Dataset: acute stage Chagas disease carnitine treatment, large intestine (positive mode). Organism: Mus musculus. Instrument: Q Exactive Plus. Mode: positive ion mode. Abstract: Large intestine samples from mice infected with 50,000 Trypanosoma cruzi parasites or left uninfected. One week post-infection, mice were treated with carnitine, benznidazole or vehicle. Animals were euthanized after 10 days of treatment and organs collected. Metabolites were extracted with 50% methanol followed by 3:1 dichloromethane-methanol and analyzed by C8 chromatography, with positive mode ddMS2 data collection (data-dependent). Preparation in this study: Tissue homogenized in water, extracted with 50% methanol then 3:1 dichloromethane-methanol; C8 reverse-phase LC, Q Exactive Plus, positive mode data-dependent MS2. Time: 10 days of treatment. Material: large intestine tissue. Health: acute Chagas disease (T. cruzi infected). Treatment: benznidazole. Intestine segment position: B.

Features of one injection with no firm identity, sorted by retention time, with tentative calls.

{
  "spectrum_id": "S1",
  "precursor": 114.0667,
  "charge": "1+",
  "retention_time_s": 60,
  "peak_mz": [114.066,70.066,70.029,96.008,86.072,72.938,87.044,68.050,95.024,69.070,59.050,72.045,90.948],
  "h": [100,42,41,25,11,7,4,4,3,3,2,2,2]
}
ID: Best ion formula, uncertain: C4H8N3O+.

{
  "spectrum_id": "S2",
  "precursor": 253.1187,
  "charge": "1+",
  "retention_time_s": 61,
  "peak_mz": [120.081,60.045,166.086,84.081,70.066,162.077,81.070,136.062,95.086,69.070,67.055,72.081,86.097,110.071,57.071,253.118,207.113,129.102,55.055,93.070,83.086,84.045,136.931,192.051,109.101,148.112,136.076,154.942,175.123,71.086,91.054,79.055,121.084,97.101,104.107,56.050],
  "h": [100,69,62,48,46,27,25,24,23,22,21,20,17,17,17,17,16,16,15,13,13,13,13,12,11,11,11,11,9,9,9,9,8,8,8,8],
  "ion": ["C8H10N+","C2H6NO+","C9H12NO2+ (C3H5NO2 lost)","C5H10N+","C4H8N+","C6H12NO4+ (C6H5N lost)","C6H9+","C4H10NO4+","C7H11+","C5H9+","C5H7+","C4H10N+","C5H12N+","","C4H9+","C12H17N2O4+ precursor","C11H15N2O2+ (CH2O2 lost)","C6H13N2O+","C4H7+","C7H9+","C6H11+","C4H6NO+","","","C8H13+","C10H14N+","C8H10NO+","","C11H15N2+ (CH2O4 lost)","C5H11+","C7H7+","C6H7+","","C7H13+","","C3H6N+"]
}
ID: [M+H]+ of C12H16N2O4; probably Ser-phe, NC(CO)C(=O)NC(Cc1ccccc1)C(=O)O or a near isomer. Likely class: Carboxylic acids and derivatives.
Structure candidates for C12H16N2O4 [M+H]+, most likely first: Ser-phe, NC(CO)C(=O)NC(Cc1ccccc1)C(=O)O, p=0.75; none of these, p=0.25

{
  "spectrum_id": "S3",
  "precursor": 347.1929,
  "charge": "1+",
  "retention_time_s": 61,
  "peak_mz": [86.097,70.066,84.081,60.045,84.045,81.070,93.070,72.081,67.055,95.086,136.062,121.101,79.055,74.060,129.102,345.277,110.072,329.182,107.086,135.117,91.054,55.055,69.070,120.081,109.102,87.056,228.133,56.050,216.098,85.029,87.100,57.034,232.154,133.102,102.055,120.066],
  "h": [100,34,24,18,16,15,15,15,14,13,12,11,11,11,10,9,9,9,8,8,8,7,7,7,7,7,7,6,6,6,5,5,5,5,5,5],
  "ion": ["C5H12N+","C4H8N+","C5H10N+","C2H6NO+","C4H6NO+","C6H9+","C7H9+","C4H10N+","C5H7+","C7H11+","","C9H13+","C6H7+","C3H8NO+","C6H13N2O+","","C5H8N3+","C14H25N4O5+ (H2O lost)","C8H11+","C10H15+","C7H7+","C4H7+","C5H9+","C8H10N+","C8H13+","C3H7N2O+","","C3H6N+","C8H14N3O4+","C4H5O2+","","C3H5O+","C11H22NO4+","C10H13+","C4H8NO2+","C4H10NO3+"]
}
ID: C14H27N4O6+; most likely C14H26N4O6 as [M+H]+. No structure assigned.

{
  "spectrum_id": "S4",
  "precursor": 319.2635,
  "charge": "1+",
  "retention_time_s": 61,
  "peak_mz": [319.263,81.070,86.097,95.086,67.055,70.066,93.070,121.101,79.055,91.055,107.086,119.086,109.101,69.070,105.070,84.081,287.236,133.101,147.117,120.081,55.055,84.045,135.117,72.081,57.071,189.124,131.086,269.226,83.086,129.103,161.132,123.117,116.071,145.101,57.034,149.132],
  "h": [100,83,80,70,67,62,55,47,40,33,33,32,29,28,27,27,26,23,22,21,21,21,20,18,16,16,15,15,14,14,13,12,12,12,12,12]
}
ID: Fragments with one fitting formula: 161.132 C12H17+, 149.132 C11H17+, 147.117 C11H15+, 145.101 C11H13+, 135.117 C10H15+, 133.101 C10H13+, 131.086 C10H11+, 123.117 C9H15+, 121.101 C9H13+, 119.086 C9H11+, 116.071 C5H10NO2+, 109.101 C8H13+, 107.086 C8H11+, 105.070 C8H9+, 95.086 C7H11+, 93.070 C7H9+, 91.055 C7H7+, 86.097 C5H12N+, 84.081 C5H10N+, 84.045 C4H6NO+, 83.086 C6H11+, 81.070 C6H9+, 79.055 C6H7+, 72.081 C4H10N+, 70.066 C4H8N+, 69.070 C5H9+, 67.055 C5H7+, 57.071 C4H9+, 57.034 C3H5O+, 55.055 C4H7+. Often a marker: 91.055 (benzyl or tropylium), 86.097 (leucine or isoleucine immonium), 84.081 (lysine or pipecolate immonium); isomers are possible.

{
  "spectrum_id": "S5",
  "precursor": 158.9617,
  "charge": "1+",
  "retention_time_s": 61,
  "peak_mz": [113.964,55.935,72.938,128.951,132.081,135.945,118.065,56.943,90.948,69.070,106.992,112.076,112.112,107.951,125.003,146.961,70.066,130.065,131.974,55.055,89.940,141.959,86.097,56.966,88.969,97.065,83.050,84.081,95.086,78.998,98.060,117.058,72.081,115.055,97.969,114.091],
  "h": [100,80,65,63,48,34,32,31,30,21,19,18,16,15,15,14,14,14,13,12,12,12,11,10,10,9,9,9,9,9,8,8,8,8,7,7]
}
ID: Likely inorganic or metal-containing ion.

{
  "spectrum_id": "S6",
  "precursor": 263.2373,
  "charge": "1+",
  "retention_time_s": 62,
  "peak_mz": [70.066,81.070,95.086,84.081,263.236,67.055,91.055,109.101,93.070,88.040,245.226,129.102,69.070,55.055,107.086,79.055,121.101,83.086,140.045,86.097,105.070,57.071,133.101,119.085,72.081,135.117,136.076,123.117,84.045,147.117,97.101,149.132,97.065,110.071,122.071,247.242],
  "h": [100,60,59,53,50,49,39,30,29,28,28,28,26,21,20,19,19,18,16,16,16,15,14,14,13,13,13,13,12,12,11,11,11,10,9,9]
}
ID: Fragments with one fitting formula: 149.132 C11H17+, 147.117 C11H15+, 135.117 C10H15+, 133.101 C10H13+, 123.117 C9H15+, 121.101 C9H13+, 119.085 C9H11+, 109.101 C8H13+, 107.086 C8H11+, 105.070 C8H9+, 97.101 C7H13+, 97.065 C6H9O+, 95.086 C7H11+, 93.070 C7H9+, 91.055 C7H7+, 83.086 C6H11+, 81.070 C6H9+, 79.055 C6H7+, 69.070 C5H9+, 67.055 C5H7+, 57.071 C4H9+, 55.055 C4H7+. Often a marker: 91.055 (benzyl or tropylium); isomers are possible.

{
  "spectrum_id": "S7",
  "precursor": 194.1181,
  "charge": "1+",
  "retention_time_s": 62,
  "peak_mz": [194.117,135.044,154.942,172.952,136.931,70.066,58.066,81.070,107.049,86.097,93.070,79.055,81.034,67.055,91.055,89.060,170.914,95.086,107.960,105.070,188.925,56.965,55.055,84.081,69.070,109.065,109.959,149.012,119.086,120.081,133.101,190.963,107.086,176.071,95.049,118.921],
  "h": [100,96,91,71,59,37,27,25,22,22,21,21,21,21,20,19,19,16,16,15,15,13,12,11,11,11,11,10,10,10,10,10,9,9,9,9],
  "ion": ["C11H16NO2+ precursor","C8H7O2+ (C3H9N lost)","","","","C4H8N+","C3H8N+","C6H9+","C7H7O+ (C4H9NO lost)","C5H12N+","C7H9+","C6H7+","C5H5O+","C5H7+","C7H7+","","","C7H11+ (C4H5NO2 lost)","","C8H9+ (C3H7NO2 lost)","","","C4H7+","C5H10N+","C5H9+","C7H9O+ (C4H7NO lost)","","","C9H11+ (C2H5NO2 lost)","C8H10N+ (C3H6O2 lost)","C10H13+ (CH3NO2 lost)","","C8H11+ (C3H5NO2 lost)","","C6H7O+ (C5H9NO lost)",""]
}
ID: C11H16NO2+; most likely C11H15NO2 as [M+H]+. No structure assigned.

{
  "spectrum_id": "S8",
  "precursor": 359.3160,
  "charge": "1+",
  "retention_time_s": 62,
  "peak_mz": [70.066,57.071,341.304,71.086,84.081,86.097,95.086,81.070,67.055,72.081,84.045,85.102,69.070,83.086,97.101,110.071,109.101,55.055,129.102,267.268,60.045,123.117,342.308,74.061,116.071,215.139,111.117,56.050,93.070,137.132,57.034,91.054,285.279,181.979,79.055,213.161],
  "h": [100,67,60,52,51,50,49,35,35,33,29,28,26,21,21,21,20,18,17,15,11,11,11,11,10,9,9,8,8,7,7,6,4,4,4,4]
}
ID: Fragments with one fitting formula: 137.132 C10H17+, 123.117 C9H15+, 116.071 C5H10NO2+, 111.117 C8H15+, 110.071 C5H8N3+, 109.101 C8H13+, 97.101 C7H13+, 95.086 C7H11+, 93.070 C7H9+, 91.054 C7H7+, 86.097 C5H12N+, 85.102 C6H13+, 84.081 C5H10N+, 84.045 C4H6NO+, 83.086 C6H11+, 81.070 C6H9+, 74.061 C3H8NO+, 72.081 C4H10N+, 71.086 C5H11+, 70.066 C4H8N+, 69.070 C5H9+, 67.055 C5H7+, 60.045 C2H6NO+, 57.071 C4H9+, 57.034 C3H5O+, 56.050 C3H6N+, 55.055 C4H7+. Often a marker: 110.071 (histidine immonium), 86.097 (leucine or isoleucine immonium), 84.081 (lysine or pipecolate immonium); isomers are possible.

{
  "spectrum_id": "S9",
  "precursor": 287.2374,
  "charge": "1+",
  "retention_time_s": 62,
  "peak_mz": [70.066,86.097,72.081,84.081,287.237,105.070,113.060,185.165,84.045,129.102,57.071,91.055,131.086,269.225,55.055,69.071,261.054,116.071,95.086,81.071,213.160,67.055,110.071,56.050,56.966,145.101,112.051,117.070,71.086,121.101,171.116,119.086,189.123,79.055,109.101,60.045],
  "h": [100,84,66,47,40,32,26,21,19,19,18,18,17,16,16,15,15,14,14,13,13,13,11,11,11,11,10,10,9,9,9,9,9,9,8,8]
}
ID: Fragments with one fitting formula: 145.101 C11H13+, 131.086 C10H11+, 121.101 C9H13+, 119.086 C9H11+, 117.070 C9H9+, 109.101 C8H13+, 105.070 C8H9+, 95.086 C7H11+, 91.055 C7H7+, 86.097 C5H12N+, 84.081 C5H10N+, 84.045 C4H6NO+, 81.071 C6H9+, 79.055 C6H7+, 72.081 C4H10N+, 71.086 C5H11+, 70.066 C4H8N+, 69.071 C5H9+, 67.055 C5H7+, 60.045 C2H6NO+, 57.071 C4H9+, 56.050 C3H6N+, 55.055 C4H7+. Often a marker: 91.055 (benzyl or tropylium), 86.097 (leucine or isoleucine immonium), 84.081 (lysine or pipecolate immonium); isomers are possible.

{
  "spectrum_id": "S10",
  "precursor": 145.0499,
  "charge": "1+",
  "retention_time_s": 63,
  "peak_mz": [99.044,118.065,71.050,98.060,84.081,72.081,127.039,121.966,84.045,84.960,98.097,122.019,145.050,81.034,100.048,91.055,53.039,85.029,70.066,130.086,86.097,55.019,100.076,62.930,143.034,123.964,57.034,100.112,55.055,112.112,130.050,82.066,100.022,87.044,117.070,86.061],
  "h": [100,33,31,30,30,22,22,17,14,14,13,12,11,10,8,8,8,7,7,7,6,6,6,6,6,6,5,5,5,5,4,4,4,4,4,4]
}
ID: Mass differences fit H2O to 127.039, CH2O2 to 99.044, CH2O2 + H2O to 81.034, C2H2O3 to 71.050. Fragments with one fitting formula: 99.044 C5H7O2+, 91.055 C7H7+, 85.029 C4H5O2+, 84.045 C4H6NO+, 81.034 C5H5O+, 71.050 C4H7O+, 57.034 C3H5O+, 55.019 C3H3O+, 53.039 C4H5+.

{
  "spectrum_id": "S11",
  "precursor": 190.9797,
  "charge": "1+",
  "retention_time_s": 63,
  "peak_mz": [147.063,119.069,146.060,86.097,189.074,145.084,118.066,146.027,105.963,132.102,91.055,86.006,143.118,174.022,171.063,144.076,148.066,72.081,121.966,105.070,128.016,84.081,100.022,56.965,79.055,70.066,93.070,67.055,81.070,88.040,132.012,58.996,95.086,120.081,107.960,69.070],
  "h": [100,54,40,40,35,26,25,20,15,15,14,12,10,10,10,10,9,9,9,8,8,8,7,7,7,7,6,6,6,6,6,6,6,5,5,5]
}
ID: Likely inorganic or metal-containing ion. A better scan would help confirm this.

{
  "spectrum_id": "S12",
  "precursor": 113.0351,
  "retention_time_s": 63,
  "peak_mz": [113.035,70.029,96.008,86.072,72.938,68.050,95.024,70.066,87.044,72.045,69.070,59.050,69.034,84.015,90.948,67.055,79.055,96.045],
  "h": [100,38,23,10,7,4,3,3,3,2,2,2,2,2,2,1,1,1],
  "ion": ["C4H5N2O2+ precursor","C3H4NO+ (HNCO lost)","C4H2NO2+ (NH3 lost)","","","","C4H3N2O+ (H2O lost)","","","","","","","","","","",""]
}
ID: Tentatively Uracil, O=c1cc[nH]c(=O)[nH]1 or a related isomer (C4H4N2O2, [M+H]+). Likely class: Diazines.
Structure candidates for C4H4N2O2 [M+H]+, most likely first: Uracil, O=c1cc[nH]c(=O)[nH]1, p=0.40; none of these, p=0.60

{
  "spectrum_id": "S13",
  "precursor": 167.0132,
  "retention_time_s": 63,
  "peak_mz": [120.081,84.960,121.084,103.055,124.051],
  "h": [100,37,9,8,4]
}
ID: Likely calcium adduct ion: CaC5H7N2O2+. A better scan would help confirm this.

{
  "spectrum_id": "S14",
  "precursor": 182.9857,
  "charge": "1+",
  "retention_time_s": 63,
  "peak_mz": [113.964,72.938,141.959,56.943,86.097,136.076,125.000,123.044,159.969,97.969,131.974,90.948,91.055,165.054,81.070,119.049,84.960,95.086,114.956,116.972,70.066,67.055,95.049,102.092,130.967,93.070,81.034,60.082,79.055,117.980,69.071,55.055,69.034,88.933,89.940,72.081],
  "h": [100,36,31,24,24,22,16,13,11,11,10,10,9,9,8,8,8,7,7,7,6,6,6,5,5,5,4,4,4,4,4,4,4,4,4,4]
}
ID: Likely inorganic or metal-containing ion.

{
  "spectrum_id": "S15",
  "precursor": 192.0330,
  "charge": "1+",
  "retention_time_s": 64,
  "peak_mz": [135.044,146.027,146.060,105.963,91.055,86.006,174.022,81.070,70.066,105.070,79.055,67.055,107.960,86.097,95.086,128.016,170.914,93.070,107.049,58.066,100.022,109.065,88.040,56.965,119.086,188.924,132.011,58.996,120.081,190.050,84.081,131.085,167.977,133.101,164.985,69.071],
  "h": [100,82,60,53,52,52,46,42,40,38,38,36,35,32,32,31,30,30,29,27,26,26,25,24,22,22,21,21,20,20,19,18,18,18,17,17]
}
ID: Best ion formula, uncertain: C6H10NO4S+. Much of the strong signal is not assigned to this ion.
